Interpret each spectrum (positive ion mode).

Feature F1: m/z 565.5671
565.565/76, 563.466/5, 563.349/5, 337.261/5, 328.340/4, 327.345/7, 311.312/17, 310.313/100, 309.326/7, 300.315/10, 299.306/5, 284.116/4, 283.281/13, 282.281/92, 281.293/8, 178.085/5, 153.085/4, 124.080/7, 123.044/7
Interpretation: The ion is C36H73N2O2+. This scan alone may not settle the call. Retention 12.2 min.

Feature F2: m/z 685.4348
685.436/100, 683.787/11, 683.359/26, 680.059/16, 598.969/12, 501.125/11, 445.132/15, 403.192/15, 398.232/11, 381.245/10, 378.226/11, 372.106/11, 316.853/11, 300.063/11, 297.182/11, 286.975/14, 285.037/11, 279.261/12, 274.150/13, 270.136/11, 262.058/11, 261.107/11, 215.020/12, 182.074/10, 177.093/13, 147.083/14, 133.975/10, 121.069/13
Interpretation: The ion is C42H63NaO4P+. This ion alone may not settle the call. Retention 12.2 min.

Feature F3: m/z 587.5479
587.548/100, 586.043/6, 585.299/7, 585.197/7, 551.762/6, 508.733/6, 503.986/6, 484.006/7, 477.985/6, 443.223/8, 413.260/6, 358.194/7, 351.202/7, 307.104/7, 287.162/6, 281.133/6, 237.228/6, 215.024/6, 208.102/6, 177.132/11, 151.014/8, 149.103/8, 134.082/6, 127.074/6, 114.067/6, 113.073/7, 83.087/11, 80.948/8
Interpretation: The ion is C36H72N2NaO2+. This ion alone may not settle the call. Retention 12.2 min.

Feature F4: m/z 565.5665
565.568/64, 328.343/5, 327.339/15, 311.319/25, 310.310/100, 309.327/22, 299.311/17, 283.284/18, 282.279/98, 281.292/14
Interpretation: Fragments: 327.339 C20H43N2O+, 310.310 C20H40NO+, 309.327 C20H41N2+, 282.279 C18H36NO+. [M+H]+ of C36H72N2O2; probably N-[2-(hexadecanoylamino)ethyl]octadecanamide, CCCCCCCCCCCCCCCCCC(=O)NCCNC(=O)CCCCCCCCCCCCCCC or a near isomer. Estimated probability 0.72. Retention 12.2 min.
Chance of each structure for C36H72N2O2 [M+H]+: N-[2-(hexadecanoylamino)ethyl]octadecanamide, CCCCCCCCCCCCCCCCCC(=O)NCCNC(=O)CCCCCCCCCCCCCCC (72%); not listed (28%)

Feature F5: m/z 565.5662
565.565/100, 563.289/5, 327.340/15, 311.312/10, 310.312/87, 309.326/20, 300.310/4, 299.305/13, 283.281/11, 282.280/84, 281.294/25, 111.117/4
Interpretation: Main product ions: 310.312 C20H40NO+, 282.280 C18H36NO+. [M+H]+ of C36H72N2O2; probably N-[2-(hexadecanoylamino)ethyl]octadecanamide, CCCCCCCCCCCCCCCCCC(=O)NCCNC(=O)CCCCCCCCCCCCCCC or a near isomer. Estimated probability 0.72. Retention 12.3 min.
Chance of each structure for C36H72N2O2 [M+H]+: N-[2-(hexadecanoylamino)ethyl]octadecanamide, CCCCCCCCCCCCCCCCCC(=O)NCCNC(=O)CCCCCCCCCCCCCCC (72%); not listed (28%)

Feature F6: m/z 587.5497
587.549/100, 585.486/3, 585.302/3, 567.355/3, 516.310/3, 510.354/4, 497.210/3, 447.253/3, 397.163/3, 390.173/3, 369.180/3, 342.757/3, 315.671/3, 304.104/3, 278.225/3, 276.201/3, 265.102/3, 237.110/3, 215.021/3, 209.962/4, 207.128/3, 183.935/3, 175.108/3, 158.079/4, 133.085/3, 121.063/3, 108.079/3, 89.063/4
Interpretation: The ion is C36H72N2NaO2+. This ion alone may not settle the call. Retention 12.3 min.

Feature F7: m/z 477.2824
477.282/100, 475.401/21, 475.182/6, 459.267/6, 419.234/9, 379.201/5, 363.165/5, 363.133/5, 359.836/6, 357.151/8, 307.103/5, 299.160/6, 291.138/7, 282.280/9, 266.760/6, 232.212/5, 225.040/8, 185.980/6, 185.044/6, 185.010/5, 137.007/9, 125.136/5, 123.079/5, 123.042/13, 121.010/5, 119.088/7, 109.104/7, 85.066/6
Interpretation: Main product ions: 299.160 C17H24NaO3+, 225.040 C10H9O6+, 185.044 C8H9O5+, 137.007 C3H5O6+, 123.079 C8H11O+, 123.042 C5H8NaO2+. Ion formula probably C25H42NaO7+. Retention 12.3 min.

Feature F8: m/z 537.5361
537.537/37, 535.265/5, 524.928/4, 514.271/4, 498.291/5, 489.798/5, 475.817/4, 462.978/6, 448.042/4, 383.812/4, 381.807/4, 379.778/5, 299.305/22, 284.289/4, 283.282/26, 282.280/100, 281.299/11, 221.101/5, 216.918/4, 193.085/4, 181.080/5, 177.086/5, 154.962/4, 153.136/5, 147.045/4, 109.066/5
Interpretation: Ion C34H69N2O2+, likely [M+H]+ of C34H68N2O2; structure open. Estimated probability 0.82. Retention 12.4 min.
Chance of each structure for C34H68N2O2 [M+H]+: N-[2-(hexadecanoylamino)ethyl]hexadecanamide, CCCCCCCCCCCCCCCC(=O)NCCNC(=O)CCCCCCCCCCCCCCC (38%); 2-hexyl-N-[2-(2-hexyldecanoylamino)ethyl]decanamide, CCCCCCCCC(CCCCCC)C(=O)NCCNC(=O)C(CCCCCC)CCCCCCCC (6%); not listed (56%)

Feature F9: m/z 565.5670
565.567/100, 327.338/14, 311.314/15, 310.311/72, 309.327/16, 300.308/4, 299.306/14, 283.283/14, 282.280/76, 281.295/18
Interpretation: Fragment formulas: 310.311 C20H40NO+, 309.327 C20H41N2+, 282.280 C18H36NO+, 281.295 C18H37N2+. [M+H]+ of C36H72N2O2; probably N-[2-(hexadecanoylamino)ethyl]octadecanamide, CCCCCCCCCCCCCCCCCC(=O)NCCNC(=O)CCCCCCCCCCCCCCC or a near isomer. Likely class: Fatty Acyls. Estimated probability 0.73. Retention 12.4 min.
Chance of each structure for C36H72N2O2 [M+H]+: N-[2-(hexadecanoylamino)ethyl]octadecanamide, CCCCCCCCCCCCCCCCCC(=O)NCCNC(=O)CCCCCCCCCCCCCCC (73%); not listed (27%)

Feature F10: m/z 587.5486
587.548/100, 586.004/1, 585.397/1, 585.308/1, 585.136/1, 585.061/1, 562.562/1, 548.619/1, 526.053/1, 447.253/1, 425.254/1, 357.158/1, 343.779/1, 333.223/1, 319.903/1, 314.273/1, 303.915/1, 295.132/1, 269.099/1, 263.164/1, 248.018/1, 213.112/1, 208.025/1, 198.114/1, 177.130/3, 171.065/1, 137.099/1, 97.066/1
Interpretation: The ion is C36H72N2NaO2+. This ion alone may not settle the call. Retention 12.4 min.

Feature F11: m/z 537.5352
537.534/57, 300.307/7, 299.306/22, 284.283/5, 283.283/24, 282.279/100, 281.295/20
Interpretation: Fragment formulas: 299.306 C18H39N2O+, 282.279 C18H36NO+, 281.295 C18H37N2+. [M+H]+ of C34H68N2O2; a weak lead is N-[2-(hexadecanoylamino)ethyl]hexadecanamide, CCCCCCCCCCCCCCCC(=O)NCCNC(=O)CCCCCCCCCCCCCCC or something close to it. Likely class: Fatty Acyls. Estimated probability 0.66. Retention 12.4 min.
Chance of each structure for C34H68N2O2 [M+H]+: N-[2-(hexadecanoylamino)ethyl]hexadecanamide, CCCCCCCCCCCCCCCC(=O)NCCNC(=O)CCCCCCCCCCCCCCC (66%); not listed (34%)

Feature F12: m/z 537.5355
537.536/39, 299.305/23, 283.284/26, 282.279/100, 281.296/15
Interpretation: Peaks explained: 299.305 C18H39N2O+, 282.279 C18H36NO+, 281.296 C18H37N2+. [M+H]+ of C34H68N2O2; a weak lead is N-[2-(hexadecanoylamino)ethyl]hexadecanamide, CCCCCCCCCCCCCCCC(=O)NCCNC(=O)CCCCCCCCCCCCCCC or something close to it. Likely class: Fatty Acyls. Estimated probability 0.68. Retention 12.4 min.
Chance of each structure for C34H68N2O2 [M+H]+: N-[2-(hexadecanoylamino)ethyl]hexadecanamide, CCCCCCCCCCCCCCCC(=O)NCCNC(=O)CCCCCCCCCCCCCCC (68%); not listed (32%)

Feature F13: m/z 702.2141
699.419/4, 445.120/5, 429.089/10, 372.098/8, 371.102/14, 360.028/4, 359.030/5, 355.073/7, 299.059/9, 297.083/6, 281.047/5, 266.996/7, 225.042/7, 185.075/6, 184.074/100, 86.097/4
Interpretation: Likely siloxane background ion. This scan alone may not settle the call. Estimated probability 0.93. Retention 12.4 min.

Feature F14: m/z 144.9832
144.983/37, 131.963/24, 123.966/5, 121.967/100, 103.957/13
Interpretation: Ion formula probably C5H2N2NaS+. This scan alone may not settle the call. Some main peaks are unassigned, so the spectrum may be mixed. Retention 12.5 min.

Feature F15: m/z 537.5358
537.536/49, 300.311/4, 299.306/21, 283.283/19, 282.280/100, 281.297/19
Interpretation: Assigned ions: 299.306 C18H39N2O+, 282.280 C18H36NO+, 281.297 C18H37N2+. [M+H]+ of C34H68N2O2; a weak lead is N-[2-(hexadecanoylamino)ethyl]hexadecanamide, CCCCCCCCCCCCCCCC(=O)NCCNC(=O)CCCCCCCCCCCCCCC or something close to it. Estimated probability 0.68. Retention 12.5 min.
Chance of each structure for C34H68N2O2 [M+H]+: N-[2-(hexadecanoylamino)ethyl]hexadecanamide, CCCCCCCCCCCCCCCC(=O)NCCNC(=O)CCCCCCCCCCCCCCC (68%); not listed (32%)

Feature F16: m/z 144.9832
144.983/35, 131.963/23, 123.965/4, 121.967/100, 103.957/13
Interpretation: Ion formula probably C5H2N2NaS+. This scan alone may not settle the call. Some main peaks are unassigned, so the spectrum may be mixed. Retention 12.5 min.

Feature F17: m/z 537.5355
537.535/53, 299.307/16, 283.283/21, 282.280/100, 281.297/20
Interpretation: Fragment formulas: 299.307 C18H39N2O+, 282.280 C18H36NO+. [M+H]+ of C34H68N2O2; a weak lead is N-[2-(hexadecanoylamino)ethyl]hexadecanamide, CCCCCCCCCCCCCCCC(=O)NCCNC(=O)CCCCCCCCCCCCCCC or something close to it. Estimated probability 0.68. Retention 12.5 min.
Chance of each structure for C34H68N2O2 [M+H]+: N-[2-(hexadecanoylamino)ethyl]hexadecanamide, CCCCCCCCCCCCCCCC(=O)NCCNC(=O)CCCCCCCCCCCCCCC (68%); not listed (32%)

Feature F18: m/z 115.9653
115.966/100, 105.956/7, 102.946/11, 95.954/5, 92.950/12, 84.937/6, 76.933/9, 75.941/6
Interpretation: Likely inorganic or metal-containing ion. Estimated probability 0.65. Retention 12.5 min.

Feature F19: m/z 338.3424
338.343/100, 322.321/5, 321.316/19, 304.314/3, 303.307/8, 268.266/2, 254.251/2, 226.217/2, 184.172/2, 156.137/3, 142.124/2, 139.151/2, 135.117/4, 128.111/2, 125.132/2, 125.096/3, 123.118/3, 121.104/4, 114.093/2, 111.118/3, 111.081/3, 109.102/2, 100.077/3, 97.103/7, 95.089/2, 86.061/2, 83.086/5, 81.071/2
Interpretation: Precursor loses NH3 to 321.316. The ion is C22H44NO+. This scan alone may not settle the call. Retention 12.5 min.

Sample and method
Organism or sample type: Mus musculus
Mass spectrometer: maXis 4G
Preparation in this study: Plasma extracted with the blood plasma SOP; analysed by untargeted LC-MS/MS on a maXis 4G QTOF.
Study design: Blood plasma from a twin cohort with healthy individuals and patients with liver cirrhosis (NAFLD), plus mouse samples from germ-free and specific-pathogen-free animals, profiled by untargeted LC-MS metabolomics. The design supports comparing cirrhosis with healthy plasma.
Group: germ-free mouse
Dataset: Nobel twin study blood plasma
